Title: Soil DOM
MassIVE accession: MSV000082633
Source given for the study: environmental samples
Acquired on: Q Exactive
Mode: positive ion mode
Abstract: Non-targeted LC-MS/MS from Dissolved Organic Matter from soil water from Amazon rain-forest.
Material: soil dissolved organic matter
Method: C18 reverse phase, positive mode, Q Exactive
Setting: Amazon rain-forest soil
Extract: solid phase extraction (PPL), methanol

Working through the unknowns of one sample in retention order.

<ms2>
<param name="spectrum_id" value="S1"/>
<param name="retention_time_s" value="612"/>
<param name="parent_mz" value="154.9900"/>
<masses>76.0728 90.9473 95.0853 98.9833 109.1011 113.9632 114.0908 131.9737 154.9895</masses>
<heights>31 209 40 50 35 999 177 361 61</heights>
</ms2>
Probably not a sample metabolite as such: iron adduct ion, FeC4H7N2O+.

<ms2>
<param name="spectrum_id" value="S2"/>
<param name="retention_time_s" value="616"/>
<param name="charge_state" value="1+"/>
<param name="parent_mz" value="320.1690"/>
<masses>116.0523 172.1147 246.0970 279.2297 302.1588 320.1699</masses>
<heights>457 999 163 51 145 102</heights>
<annotation>"C5H10NS+" "C9H18NS+" "C11H20NOS2+ (C4H10O lost)" "" "C15H28NOS2+ (H2O lost)" "C15H30NO2S2+ (precursor)"</annotation>
</ms2>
Best ion formula, uncertain: C15H30NO2S2+.
Possible structures for C15H29NO2S2 [M+H]+ (probability): 0.12 butyl 2-(dibutylcarbamothioylsulfanyl)acetate, CCCCOC(=O)CSC(=S)N(CCCC)CCCC; 0.88 none of these

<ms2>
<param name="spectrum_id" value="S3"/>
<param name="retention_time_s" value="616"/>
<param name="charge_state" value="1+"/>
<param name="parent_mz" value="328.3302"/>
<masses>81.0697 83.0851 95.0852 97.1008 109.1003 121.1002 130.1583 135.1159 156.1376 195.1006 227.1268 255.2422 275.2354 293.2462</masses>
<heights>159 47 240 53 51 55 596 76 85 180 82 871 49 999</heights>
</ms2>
By mass alone: 156.1376 C9H18NO+, 130.1583 C8H20N+, 121.1002 C9H13+, 109.1003 C8H13+, 97.1008 C7H13+, 95.0852 C7H11+, 81.0697 C6H9+.

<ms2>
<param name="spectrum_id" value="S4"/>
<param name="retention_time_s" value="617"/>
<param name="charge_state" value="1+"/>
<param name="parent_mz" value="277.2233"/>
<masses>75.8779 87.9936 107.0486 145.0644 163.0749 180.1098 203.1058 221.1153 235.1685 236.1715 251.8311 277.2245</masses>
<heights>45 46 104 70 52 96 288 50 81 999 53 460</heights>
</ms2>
The ion is C15H30N2NaO+. This ion alone may not settle the call. Some main peaks are unassigned, so the spectrum may be mixed.

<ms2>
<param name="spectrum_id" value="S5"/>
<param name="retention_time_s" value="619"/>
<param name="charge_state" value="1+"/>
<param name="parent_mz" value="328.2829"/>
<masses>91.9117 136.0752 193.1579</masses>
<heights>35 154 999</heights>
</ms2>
Best ion formula, uncertain: C19H38NO3+. This scan alone may not settle the call. Some main peaks are unassigned, so the spectrum may be mixed.

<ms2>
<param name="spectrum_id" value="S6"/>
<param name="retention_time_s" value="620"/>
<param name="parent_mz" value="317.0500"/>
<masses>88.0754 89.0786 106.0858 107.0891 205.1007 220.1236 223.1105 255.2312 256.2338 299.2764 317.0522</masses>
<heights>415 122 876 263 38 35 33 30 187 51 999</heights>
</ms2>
By mass alone: 106.0858 C4H12NO2+, 88.0754 C4H10NO+.

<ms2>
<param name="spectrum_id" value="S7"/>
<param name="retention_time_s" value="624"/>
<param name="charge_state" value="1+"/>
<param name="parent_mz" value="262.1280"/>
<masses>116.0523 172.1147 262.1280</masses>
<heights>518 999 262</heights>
<annotation>"C5H10NS+" "C9H18NS+ (C3H6OS lost)" "C12H24NOS2+ (precursor)"</annotation>
</ms2>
Best ion formula, uncertain: C12H24NOS2+.
Possible structures for C12H23NOS2 [M+H]+ (probability): 0.14 CCCCN(CCCC)C(=S)SCC(C)=O (in silico); 0.86 none of these

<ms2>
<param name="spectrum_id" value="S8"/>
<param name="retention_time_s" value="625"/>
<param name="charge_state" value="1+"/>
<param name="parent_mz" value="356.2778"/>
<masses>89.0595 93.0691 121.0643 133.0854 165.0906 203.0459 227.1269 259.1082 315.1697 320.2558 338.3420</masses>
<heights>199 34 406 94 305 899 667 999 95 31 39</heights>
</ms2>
The ion is C20H38NO4+. Some main peaks are unassigned, so the spectrum may be mixed.

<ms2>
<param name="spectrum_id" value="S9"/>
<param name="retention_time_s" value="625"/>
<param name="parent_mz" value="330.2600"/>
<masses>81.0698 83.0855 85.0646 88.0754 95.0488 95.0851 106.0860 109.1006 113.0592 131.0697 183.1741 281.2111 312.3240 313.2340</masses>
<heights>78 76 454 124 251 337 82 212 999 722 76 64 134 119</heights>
<annotation>"C6H9+" "C6H11+" "C5H9O+" "C4H10NO+" "C6H7O+" "C7H11+" "C4H12NO2+" "C8H13+" "C6H9O2+" "C6H11O3+" "" "" "" "C16H34NaO4+ (NH3 lost)"</annotation>
</ms2>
Best ion formula, uncertain: C16H37NNaO4+. This ion alone may not settle the call.

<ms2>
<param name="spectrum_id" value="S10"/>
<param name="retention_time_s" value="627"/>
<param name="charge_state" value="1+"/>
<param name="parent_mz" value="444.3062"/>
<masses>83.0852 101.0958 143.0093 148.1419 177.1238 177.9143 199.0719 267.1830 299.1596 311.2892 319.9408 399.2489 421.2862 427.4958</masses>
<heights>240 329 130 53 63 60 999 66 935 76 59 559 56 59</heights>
<annotation>"C6H11+" "C6H13O+" "C2H8O5P+" "" "" "" "C6H16O5P+" "" "C12H28O6P+" "" "" "C18H40O7P+ (C2H7N lost)" "" ""</annotation>
</ms2>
Likely formula C20H43O7P ([M+NH4]+, ion C20H47NO7P+).
Possible structures for C20H43O7P [M+NH4]+ (probability): 0.10 CCCCCCOCCOP(=O)(OCCOCCCC)OCCOCCCC (in silico); 0.90 none of these

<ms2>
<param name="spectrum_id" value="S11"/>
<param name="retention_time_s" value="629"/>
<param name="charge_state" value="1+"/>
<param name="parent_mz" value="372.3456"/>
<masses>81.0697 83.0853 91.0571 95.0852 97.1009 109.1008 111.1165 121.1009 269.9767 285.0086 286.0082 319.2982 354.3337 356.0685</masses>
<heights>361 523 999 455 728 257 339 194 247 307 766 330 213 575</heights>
<annotation>"C6H9+" "C6H11+" "" "C7H11+" "C7H13+" "C8H13+" "C8H15+" "C9H13+" "" "" "" "C22H39O+ (2 H2O + NH3 lost)" "C22H44NO2+ (H2O lost)" ""</annotation>
</ms2>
The ion is C22H46NO3+.

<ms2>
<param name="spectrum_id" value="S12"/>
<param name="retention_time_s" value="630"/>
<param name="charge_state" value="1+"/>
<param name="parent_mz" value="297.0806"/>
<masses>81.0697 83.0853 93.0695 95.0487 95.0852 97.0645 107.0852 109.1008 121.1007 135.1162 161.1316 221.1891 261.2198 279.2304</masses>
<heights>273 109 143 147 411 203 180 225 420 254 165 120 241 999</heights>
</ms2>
By mass alone: 109.1008 C8H13+, 107.0852 C8H11+, 97.0645 C6H9O+, 95.0852 C7H11+, 95.0487 C6H7O+, 93.0695 C7H9+, 83.0853 C6H11+, 81.0697 C6H9+.

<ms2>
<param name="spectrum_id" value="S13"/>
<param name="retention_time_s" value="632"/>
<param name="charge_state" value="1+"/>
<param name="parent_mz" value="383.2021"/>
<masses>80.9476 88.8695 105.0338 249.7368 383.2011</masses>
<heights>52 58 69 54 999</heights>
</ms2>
The ion is C18H32NaO7+. This ion alone may not settle the call.

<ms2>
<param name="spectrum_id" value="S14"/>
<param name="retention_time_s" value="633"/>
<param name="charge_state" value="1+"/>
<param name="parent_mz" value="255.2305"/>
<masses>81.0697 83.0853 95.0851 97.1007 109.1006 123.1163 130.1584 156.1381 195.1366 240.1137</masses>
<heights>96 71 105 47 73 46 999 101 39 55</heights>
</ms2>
Best ion formula, uncertain: C16H31O2+.

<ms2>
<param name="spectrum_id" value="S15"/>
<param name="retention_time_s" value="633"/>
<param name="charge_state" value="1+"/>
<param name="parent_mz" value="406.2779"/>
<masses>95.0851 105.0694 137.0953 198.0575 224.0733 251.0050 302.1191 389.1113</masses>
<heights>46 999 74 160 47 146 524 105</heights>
<annotation>"C7H11+" "C8H9+" "C9H13O+" "" "" "" "" ""</annotation>
</ms2>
[M+NH4]+ of C20H36O7; a weak lead is CCCCCCOC(=O)C(O)(CC(=O)OCCCC)CC(=O)OCCCC or something close to it. This scan alone may not settle the call.
Possible structures for C20H36O7 [M+NH4]+ (probability): 0.22 CCCCCCOC(=O)C(O)(CC(=O)OCCCC)CC(=O)OCCCC; 0.09 CCCCCCOC(=O)CC(O)(CC(=O)OCCCC)C(=O)OCCCC (in silico); 0.69 none of these

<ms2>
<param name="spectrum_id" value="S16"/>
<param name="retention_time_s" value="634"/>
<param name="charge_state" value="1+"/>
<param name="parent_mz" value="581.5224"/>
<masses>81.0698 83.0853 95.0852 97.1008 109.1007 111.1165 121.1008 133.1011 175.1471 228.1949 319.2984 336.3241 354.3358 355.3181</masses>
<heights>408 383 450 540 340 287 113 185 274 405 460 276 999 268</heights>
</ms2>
Tentative formulas, best first: C35H69N2O4+ (score 0.75, explains 91%). Assuming C35H69N2O4+: peaks explained: 355.3181 C22H43O3+, 354.3358 C22H44NO2+, 336.3241 C22H42NO+, 319.2984 C22H39O+, 228.1949 C13H26NO2+, 175.1471 C13H19+, 133.1011 C10H13+, 121.1008 C9H13+, 111.1165 C8H15+, 109.1007 C8H13+, 97.1008 C7H13+, 95.0852 C7H11+, 83.0853 C6H11+, 81.0698 C6H9+.

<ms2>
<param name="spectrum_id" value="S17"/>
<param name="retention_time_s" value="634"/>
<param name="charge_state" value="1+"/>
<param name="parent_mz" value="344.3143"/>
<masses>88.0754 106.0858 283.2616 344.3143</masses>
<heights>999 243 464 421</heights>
<annotation>"C4H10NO+" "C4H12NO2+" "C18H35O2+ (C2H7NO lost)" "C20H42NO3+ (precursor)"</annotation>
</ms2>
[M+H]+ of C20H41NO3; a weak lead is N,N-bis(2-hydroxyethyl)hexadecanamide, CCCCCCCCCCCCCCCC(=O)N(CCO)CCO or something close to it.
Possible structures for C20H41NO3 [M+H]+ (probability): 0.64 N,N-bis(2-hydroxyethyl)hexadecanamide, CCCCCCCCCCCCCCCC(=O)N(CCO)CCO; 0.04 2-(2-hydroxyethylamino)ethyl hexadecanoate, CCCCCCCCCCCCCCCC(=O)OCCNCCO (in silico); 0.32 none of these

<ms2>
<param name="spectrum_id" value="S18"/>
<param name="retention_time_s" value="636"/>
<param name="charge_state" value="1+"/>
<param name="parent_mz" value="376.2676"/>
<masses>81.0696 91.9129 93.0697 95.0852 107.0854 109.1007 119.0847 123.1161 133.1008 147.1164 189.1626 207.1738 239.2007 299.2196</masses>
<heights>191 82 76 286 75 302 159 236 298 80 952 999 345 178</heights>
<annotation>"C6H9+" "" "C7H9+" "C7H11+" "C8H11+" "C8H13+" "C9H11+" "C9H15+" "C10H13+" "C11H15+" "C14H21+" "" "" "C17H31O4+ (C2H7NO2 lost)"</annotation>
</ms2>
Likely formula C19H34O6 ([M+NH4]+, ion C19H38NO6+). Likely class: Fatty Acyls.

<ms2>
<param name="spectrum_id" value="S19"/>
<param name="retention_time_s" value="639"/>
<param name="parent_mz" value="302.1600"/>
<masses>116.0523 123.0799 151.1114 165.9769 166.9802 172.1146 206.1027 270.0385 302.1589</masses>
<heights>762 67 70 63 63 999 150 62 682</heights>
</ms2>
By mass alone: 151.1114 C10H15O+, 123.0799 C8H11O+. Tentative formulas, best first: C15H28NOS2+ (score 0.22, explains 76%).

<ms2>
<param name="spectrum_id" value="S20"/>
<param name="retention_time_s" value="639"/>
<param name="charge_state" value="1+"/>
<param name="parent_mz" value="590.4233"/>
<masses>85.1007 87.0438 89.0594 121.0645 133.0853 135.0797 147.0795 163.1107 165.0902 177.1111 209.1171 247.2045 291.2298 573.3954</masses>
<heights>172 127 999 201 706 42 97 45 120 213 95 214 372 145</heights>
<annotation>"C6H13+" "C4H7O2+" "" "C8H9O+" "" "C9H11O+" "C10H11O+" "C11H15O+" "C10H13O2+" "" "C12H17O3+" "C17H27O+" "C19H31O2+" "C31H57O9+ (NH3 lost)"</annotation>
</ms2>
[M+NH4]+ of C31H56O9; a weak lead is CCCCCCCCCc1ccc(OCCOCCOCCOCCOCCOCCOCCOCCO)cc1 or something close to it. Likely class: Phenol ethers.
Possible structures for C31H56O9 [M+NH4]+ (probability): 0.30 CCCCCCCCCc1ccc(OCCOCCOCCOCCOCCOCCOCCOCCO)cc1; 0.20 CCCCCCC(C)(C)c1ccc(OCCOCCOCCOCCOCCOCCOCCOCCO)cc1; 0.50 none of these

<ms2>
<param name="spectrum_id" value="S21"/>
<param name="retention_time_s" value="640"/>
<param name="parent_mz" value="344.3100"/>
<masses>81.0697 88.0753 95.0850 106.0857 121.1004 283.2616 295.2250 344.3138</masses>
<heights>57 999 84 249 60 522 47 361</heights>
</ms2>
By mass alone: 121.1004 C9H13+, 106.0857 C4H12NO2+, 95.0850 C7H11+, 88.0753 C4H10NO+, 81.0697 C6H9+.

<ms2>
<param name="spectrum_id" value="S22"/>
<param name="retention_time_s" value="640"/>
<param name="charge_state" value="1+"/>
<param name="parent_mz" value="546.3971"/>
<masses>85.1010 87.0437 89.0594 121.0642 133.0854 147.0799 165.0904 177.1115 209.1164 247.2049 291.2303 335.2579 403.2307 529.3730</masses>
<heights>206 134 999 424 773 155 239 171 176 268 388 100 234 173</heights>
<annotation>"C6H13+" "C4H7O2+" "" "C8H9O+" "" "C10H11O+" "C10H13O2+" "" "C12H17O3+" "C17H27O+" "C19H31O2+" "" "C20H35O8+" "C29H53O8+ (NH3 lost)"</annotation>
</ms2>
[M+NH4]+ of C29H52O8; a weak lead is CCCCCCCCCc1ccc(OCCOCCOCCOCCOCCOCCOCCO)cc1 or something close to it.
Possible structures for C29H52O8 [M+NH4]+ (probability): 0.22 CCCCCCCCCc1ccc(OCCOCCOCCOCCOCCOCCOCCO)cc1; 0.18 CCCCCCC(C)(C)c1ccc(OCCOCCOCCOCCOCCOCCOCCO)cc1; 0.60 none of these

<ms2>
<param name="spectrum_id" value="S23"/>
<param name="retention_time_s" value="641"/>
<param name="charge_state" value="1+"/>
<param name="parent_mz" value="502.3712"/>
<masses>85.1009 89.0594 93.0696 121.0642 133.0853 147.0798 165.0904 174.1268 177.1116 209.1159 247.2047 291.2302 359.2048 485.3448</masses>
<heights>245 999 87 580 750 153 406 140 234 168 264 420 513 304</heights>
<annotation>"C6H13+" "" "C7H9+" "C8H9O+" "" "C10H11O+" "C10H13O2+" "C12H16N+" "" "C12H17O3+" "C17H27O+" "" "C18H31O7+" "C27H49O7+ (NH3 lost)"</annotation>
</ms2>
[M+NH4]+ of C27H48O7; a weak lead is CCCCCCCCCc1ccc(OCCOCCOCCOCCOCCOCCO)cc1 or something close to it.
Possible structures for C27H48O7 [M+NH4]+ (probability): 0.21 CCCCCCC(C)(C)c1ccc(OCCOCCOCCOCCOCCOCCO)cc1; 0.14 CCCCCCCCCc1ccc(OCCOCCOCCOCCOCCOCCO)cc1; 0.65 none of these

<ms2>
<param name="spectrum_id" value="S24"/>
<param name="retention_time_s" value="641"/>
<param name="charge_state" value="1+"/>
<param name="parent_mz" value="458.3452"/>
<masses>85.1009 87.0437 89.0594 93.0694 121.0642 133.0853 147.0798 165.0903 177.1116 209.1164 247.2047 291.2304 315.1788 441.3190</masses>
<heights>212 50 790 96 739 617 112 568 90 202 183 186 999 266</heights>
<annotation>"C6H13+" "C4H7O2+" "" "C7H9+" "C8H9O+" "" "C10H11O+" "C10H13O2+" "" "C12H17O3+" "C17H27O+" "" "C16H27O6+" "C25H45O6+ (NH3 lost)"</annotation>
</ms2>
[M+NH4]+ of C25H44O6; a weak lead is CCCCCCCCCc1ccc(OCCOCCOCCOCCOCCO)cc1 or something close to it.
Possible structures for C25H44O6 [M+NH4]+ (probability): 0.28 CCCCCCC(C)(C)c1ccc(OCCOCCOCCOCCOCCO)cc1; 0.14 CCCCCCCCCc1ccc(OCCOCCOCCOCCOCCO)cc1; 0.58 none of these

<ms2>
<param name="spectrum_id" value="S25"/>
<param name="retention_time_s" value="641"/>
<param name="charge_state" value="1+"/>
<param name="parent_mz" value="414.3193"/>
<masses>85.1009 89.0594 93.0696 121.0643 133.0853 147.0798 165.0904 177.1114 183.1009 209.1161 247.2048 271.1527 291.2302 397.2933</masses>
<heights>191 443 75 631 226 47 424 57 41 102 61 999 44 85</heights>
<annotation>"C6H13+" "" "C7H9+" "C8H9O+" "" "C10H11O+" "C10H13O2+" "" "C10H15O3+" "C12H17O3+" "" "C14H23O5+" "" "C23H41O5+ (NH3 lost)"</annotation>
</ms2>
Likely formula C23H40O5 ([M+NH4]+, ion C23H44NO5+).
Possible structures for C23H40O5 [M+NH4]+ (probability): 0.30 CCCCCCC(C)(C)c1ccc(OCCOCCOCCOCCO)cc1; 0.70 none of these

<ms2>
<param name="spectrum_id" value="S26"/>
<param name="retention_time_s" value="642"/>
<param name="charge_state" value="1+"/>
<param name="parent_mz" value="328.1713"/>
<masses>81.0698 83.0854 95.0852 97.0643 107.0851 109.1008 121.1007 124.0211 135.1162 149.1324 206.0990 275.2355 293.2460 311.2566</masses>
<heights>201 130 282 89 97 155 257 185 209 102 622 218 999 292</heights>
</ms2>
By mass alone: 149.1324 C11H17+, 135.1162 C10H15+, 121.1007 C9H13+, 109.1008 C8H13+, 107.0851 C8H11+, 97.0643 C6H9O+, 95.0852 C7H11+, 83.0854 C6H11+, 81.0698 C6H9+.

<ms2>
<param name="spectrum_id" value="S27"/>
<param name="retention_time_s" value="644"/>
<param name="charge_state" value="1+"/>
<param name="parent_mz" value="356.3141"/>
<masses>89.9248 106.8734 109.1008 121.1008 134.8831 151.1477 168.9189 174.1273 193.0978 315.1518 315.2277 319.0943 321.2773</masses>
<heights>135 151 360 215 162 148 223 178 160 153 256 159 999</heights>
<annotation>"" "" "C8H13+" "C9H13+" "" "C11H19+" "" "C12H16N+" "" "" "" "" "C21H37O2+ (H2O + NH3 lost)"</annotation>
</ms2>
Best ion formula, uncertain: C21H42NO3+.

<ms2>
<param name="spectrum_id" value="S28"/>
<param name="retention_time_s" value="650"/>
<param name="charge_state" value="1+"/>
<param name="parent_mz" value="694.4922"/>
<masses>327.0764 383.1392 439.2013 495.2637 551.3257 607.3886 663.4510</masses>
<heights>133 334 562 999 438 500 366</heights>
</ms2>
Mass differences fit CH5N to 663.4510. Tentative formulas, best first: C43H69NO4P+ (score 0.17, explains 100%).

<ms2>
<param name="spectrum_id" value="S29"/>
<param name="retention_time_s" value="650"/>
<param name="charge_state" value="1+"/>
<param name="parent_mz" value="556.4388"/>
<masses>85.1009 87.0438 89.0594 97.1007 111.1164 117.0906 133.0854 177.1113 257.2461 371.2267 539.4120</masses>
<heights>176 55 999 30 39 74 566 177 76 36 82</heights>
<annotation>"C6H13+" "C4H7O2+" "C4H9O2+" "" "" "C6H13O2+" "C6H13O3+" "C8H17O4+" "C16H33O2+" "" "C28H59O9+ (NH3 lost)"</annotation>
</ms2>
[M+NH4]+ of C28H58O9; a weak lead is Octaethylene glycol monododecyl ether, CCCCCCCCCCCCOCCOCCOCCOCCOCCOCCOCCOCCO or something close to it. Likely class: Organooxygen compounds.
Possible structures for C28H58O9 [M+NH4]+ (probability): 0.58 Octaethylene glycol monododecyl ether, CCCCCCCCCCCCOCCOCCOCCOCCOCCOCCOCCOCCO; 0.42 none of these
